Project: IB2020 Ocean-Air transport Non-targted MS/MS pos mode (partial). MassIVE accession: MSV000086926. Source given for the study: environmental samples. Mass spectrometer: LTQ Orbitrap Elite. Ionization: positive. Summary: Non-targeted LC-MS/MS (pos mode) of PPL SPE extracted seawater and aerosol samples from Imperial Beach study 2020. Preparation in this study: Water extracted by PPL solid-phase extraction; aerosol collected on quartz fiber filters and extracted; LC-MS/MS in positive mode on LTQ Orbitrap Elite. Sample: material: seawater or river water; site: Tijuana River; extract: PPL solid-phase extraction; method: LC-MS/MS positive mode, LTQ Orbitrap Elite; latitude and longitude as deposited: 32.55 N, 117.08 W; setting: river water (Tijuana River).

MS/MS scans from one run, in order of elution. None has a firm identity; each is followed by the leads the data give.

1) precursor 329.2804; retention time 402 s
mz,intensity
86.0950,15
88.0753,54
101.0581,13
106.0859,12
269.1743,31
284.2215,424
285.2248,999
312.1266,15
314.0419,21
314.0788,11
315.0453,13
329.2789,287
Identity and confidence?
Losses from the precursor: C2H7N to 284.2215. By mass alone: 88.0753 C4H10NO+.

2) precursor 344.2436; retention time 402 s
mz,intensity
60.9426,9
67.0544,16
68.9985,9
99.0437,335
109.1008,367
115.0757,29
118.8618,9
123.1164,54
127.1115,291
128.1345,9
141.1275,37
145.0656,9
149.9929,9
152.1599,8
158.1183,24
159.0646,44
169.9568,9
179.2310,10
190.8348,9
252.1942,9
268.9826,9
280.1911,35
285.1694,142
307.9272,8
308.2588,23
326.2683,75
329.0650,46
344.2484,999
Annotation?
Losses from the precursor: C3H9N to 285.1694. Ranked ion formulas (unconfirmed): C18H34NO5+ (score 0.79, explains 58%). The first would be C18H33NO5 as [M+H]+. Assuming C18H34NO5+: main product ions: 285.1694 C15H25O5+, 159.0646 C7H11O4+, 141.1275 C9H17O+, 127.1115 C8H15O+, 123.1164 C9H15+, 115.0757 C6H11O2+, 109.1008 C8H13+, 99.0437 C5H7O2+, 67.0544 C5H7+.

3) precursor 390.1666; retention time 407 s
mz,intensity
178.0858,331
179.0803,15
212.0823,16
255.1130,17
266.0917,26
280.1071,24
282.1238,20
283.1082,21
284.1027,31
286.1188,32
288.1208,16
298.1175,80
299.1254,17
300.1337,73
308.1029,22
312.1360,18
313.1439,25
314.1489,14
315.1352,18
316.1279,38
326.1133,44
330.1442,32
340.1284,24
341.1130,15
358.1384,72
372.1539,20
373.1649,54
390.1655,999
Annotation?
Best ion formula, uncertain: C19H24N3O6+. Estimated probability 0.65.
Fragment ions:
390.1655 C19H24N3O6+ precursor
372.1539 C19H22N3O5+ (loss of H2O)
358.1384 C18H20N3O5+ (loss of CH4O)
340.1284 C18H18N3O4+ (loss of CH6O2)
330.1442 C17H20N3O4+ (loss of C2H4O2)
316.1279 C16H18N3O4+ (loss of C3H6O2)
314.1489 C17H20N3O3+ (loss of C2H4O3)
300.1337 C16H18N3O3+ (loss of C3H6O3)
298.1175 C16H16N3O3+ (loss of C3H8O3)
288.1208 C16H18NO4+
280.1071 C16H14N3O2+
179.0803 C9H11N2O2+
178.0858 C10H12NO2+

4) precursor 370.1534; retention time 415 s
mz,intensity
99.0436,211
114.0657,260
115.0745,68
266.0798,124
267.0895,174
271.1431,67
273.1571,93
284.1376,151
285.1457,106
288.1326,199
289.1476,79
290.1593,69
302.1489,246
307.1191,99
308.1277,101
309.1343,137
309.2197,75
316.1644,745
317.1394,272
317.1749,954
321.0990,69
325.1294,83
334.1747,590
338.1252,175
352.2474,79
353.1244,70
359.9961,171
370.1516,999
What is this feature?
Best ion formula, uncertain: C17H25ClN3O4+. Estimated probability 0.65.
Fragment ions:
370.1516 C17H25ClN3O4+ precursor
353.1244 C17H22ClN2O4+ (loss of NH3)
338.1252 C16H21ClN3O3+ (loss of CH4O)
334.1747 C17H24N3O4+ (loss of HCl)
325.1294 C16H22ClN2O3+ (loss of CH3NO)
321.0990 C16H18ClN2O3+ (loss of CH7NO)
316.1644 C17H22N3O3+ (loss of H3ClO)
309.1343 C16H22ClN2O2+ (loss of CH3NO2)
308.1277 C16H21ClN2O2+•
307.1191 C16H20ClN2O2+ (loss of CH5NO2)
302.1489 C16H20N3O3+ (loss of CH5ClO)
288.1326 C15H18N3O3+ (loss of C2H7ClO)
285.1457 C16H19N3O2+•
284.1376 C16H18N3O2+ (loss of CH7ClO2)
271.1431 C16H19N2O2+ (loss of CH6ClNO2)
266.0798 C13H15ClN2O2+•
115.0745 C6H11O2+
114.0657 C4H8N3O+
99.0436 C5H7O2+

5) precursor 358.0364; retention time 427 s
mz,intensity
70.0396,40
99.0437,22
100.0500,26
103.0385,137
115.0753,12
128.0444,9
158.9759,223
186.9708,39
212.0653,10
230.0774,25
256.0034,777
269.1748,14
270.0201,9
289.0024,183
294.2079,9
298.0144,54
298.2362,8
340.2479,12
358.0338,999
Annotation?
Ion C14H14Cl2N3O4+, likely [M+H]+ of C14H13Cl2N3O4; structure open. Likely class: Benzene and substituted derivatives. Estimated probability 0.79.
Fragment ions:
358.0338 C14H14Cl2N3O4+ precursor
289.0024 C12H11Cl2O4+ (loss of C2H3N3)
256.0034 C10H8Cl2N3O+
186.9708 C8H5Cl2O+
158.9759 C7H5Cl2+
103.0385 C4H7O3+
Ranked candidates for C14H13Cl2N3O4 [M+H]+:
O=C(O)CC1COC(Cn2cncn2)(c2ccc(Cl)cc2Cl)O1 (in silico) 0.23
not listed 0.77

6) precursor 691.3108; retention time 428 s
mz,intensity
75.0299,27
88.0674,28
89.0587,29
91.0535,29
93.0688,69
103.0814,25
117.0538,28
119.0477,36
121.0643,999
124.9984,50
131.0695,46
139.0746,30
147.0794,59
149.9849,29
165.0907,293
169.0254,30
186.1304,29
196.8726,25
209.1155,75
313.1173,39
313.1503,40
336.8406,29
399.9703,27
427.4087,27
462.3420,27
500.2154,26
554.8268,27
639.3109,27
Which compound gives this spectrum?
By mass alone: 165.0907 C10H13O2+, 147.0794 C10H11O+, 121.0643 C8H9O+.

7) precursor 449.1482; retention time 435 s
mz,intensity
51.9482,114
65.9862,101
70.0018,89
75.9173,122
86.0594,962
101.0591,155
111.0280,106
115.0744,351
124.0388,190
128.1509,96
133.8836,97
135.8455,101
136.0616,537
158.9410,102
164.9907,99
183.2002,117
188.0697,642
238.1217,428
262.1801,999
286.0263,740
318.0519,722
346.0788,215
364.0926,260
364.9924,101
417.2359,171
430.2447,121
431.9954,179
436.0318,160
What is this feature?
Best ion formula, uncertain: C22H26ClN2O6+. Estimated probability 0.63.
Fragment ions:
364.0926 C18H19ClNO5+ (loss of C4H7NO)
318.0519 C16H13ClNO4+
286.0263 C15H9ClNO3+
238.1217 C16H16NO+
188.0697 C11H10NO2+
136.0616 C7H8N2O+•
124.0388 C6H6NO2+
115.0744 C6H11O2+
111.0280 C2H7O5+
101.0591 C5H9O2+
86.0594 C4H8NO+
Ranked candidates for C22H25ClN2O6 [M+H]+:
CCOC(=O)c1c(COCCNC(C)=O)nc(C)c(C(=O)OC)c1-c1ccccc1Cl (in silico) 0.11
not listed 0.89

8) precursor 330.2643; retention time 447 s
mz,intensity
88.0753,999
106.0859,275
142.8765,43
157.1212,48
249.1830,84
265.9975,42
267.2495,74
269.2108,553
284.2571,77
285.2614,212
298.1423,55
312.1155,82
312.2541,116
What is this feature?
Ion C18H36NO4+, likely [M+H]+ of C18H35NO4; structure open. Estimated probability 0.77.
Fragment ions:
284.2571 C17H34NO2+ (loss of CH2O2)
269.2108 C16H29O3+ (loss of C2H7NO)
249.1830 C16H25O2+ (loss of C2H11NO2)
157.1212 C9H17O2+
106.0859 C4H12NO2+
88.0753 C4H10NO+

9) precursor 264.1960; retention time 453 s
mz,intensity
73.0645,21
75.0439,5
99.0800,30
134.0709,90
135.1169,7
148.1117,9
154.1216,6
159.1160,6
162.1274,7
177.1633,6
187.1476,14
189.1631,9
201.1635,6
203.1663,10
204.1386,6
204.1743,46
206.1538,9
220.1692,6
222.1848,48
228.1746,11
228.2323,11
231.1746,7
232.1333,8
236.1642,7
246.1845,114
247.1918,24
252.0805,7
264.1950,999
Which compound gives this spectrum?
Ion C16H26NO2+, likely [M+H]+ of C16H25NO2; structure open. Estimated probability 0.82.
Fragment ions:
264.1950 C16H26NO2+ precursor
247.1918 C16H25NO+•
246.1845 C16H24NO+ (loss of H2O)
236.1642 C14H22NO2+ (loss of C2H4)
228.1746 C16H22N+ (loss of 2 H2O)
222.1848 C14H24NO+ (loss of C2H2O)
220.1692 C14H22NO+ (loss of C2H4O)
206.1538 C13H20NO+ (loss of C3H6O)
204.1743 C14H22N+ (loss of C2H4O2)
201.1635 C15H21+ (loss of CH5NO2)
189.1631 C14H21+ (loss of C2H5NO2)
187.1476 C14H19+ (loss of C2H7NO2)
177.1633 C13H21+ (loss of C3H5NO2)
162.1274 C11H16N+
159.1160 C12H15+
154.1216 C9H16NO+
148.1117 C10H14N+
135.1169 C10H15+
99.0800 C6H11O+
75.0439 C3H7O2+
73.0645 C4H9O+

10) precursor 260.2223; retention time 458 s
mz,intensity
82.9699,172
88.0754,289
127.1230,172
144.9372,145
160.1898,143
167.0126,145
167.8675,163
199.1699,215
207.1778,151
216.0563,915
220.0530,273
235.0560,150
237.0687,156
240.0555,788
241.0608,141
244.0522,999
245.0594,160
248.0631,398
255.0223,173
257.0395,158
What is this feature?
Composition C14H30NO3+; not identified further. This scan alone may not settle the call.

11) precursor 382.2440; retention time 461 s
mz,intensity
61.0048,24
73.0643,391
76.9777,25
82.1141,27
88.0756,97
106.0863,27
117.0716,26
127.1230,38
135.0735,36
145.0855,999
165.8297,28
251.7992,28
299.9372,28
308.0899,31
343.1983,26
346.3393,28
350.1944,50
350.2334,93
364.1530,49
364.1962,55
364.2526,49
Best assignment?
Ranked ion formulas (unconfirmed): C17H36NO8+ (score 0.55, explains 44%). Assuming C17H36NO8+: fragments: 145.0855 C7H13O3+, 73.0643 C4H9O+.

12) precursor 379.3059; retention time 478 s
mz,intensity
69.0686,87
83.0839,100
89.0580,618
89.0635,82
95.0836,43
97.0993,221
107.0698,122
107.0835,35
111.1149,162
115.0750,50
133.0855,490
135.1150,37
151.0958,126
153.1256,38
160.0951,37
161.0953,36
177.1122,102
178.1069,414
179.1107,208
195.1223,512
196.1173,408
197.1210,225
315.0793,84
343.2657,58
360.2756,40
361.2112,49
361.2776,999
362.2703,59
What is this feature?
By mass alone: 151.0958 C6H15O4+, 133.0855 C6H13O3+, 115.0750 C6H11O2+, 107.0698 C4H11O3+. Possible markers: 133.0855 (polyethylene glycol unit).

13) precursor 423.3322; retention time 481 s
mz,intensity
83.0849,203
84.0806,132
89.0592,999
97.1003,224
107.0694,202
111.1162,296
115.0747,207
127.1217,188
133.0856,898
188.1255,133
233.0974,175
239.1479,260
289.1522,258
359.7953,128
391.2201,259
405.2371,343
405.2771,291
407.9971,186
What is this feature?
By mass alone: 133.0856 C6H13O3+, 115.0747 C6H11O2+, 111.1162 C8H15+, 107.0694 C4H11O3+, 97.1003 C7H13+, 89.0592 C4H9O2+, 84.0806 C5H10N+, 83.0849 C6H11+. Possible markers: 133.0856 (polyethylene glycol unit), 89.0592 (polyethylene glycol unit).

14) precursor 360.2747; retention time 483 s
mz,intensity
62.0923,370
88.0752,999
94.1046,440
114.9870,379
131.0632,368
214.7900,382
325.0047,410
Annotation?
Best ion formula, uncertain: C19H38NO5+.

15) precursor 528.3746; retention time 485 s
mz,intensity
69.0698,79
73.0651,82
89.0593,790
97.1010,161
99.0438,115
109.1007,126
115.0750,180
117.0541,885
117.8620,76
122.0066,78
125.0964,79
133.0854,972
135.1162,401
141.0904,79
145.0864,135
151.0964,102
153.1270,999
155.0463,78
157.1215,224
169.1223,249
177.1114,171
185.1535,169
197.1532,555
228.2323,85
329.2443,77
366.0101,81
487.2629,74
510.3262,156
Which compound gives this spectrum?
Ranked ion formulas (unconfirmed): C25H54NO10+ (score 0.56, explains 73%). The first would be C25H50O10 as [M+NH4]+. Assuming C25H54NO10+: peaks explained: 197.1532 C12H21O2+, 185.1535 C11H21O2+, 177.1114 C8H17O4+, 169.1223 C10H17O2+, 157.1215 C9H17O2+, 153.1270 C10H17O+, 151.0964 C6H15O4+, 141.0904 C8H13O2+, 135.1162 C10H15+, 133.0854 C6H13O3+, 125.0964 C8H13O+, 117.0541 C5H9O3+, 115.0750 C6H11O2+, 109.1007 C8H13+, 99.0438 C5H7O2+, 97.1010 C7H13+, 89.0593 C4H9O2+, 73.0651 C4H9O+, 69.0698 C5H9+.
